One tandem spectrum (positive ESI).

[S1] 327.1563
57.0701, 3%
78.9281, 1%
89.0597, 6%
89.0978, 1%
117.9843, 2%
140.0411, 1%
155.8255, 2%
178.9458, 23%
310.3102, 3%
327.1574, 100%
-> Tentative composition C18H24NaO4+. A better scan would help confirm this. RT 1442 s.

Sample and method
MS platform: Q Exactive HF
This injection: material: river surface water; method: LC-HRMS Q Exactive HF, positive mode; setting: river, Luxembourg monitoring; extract: solid-phase extraction (HLB disk), acetonitrile/water 10:90
Dataset: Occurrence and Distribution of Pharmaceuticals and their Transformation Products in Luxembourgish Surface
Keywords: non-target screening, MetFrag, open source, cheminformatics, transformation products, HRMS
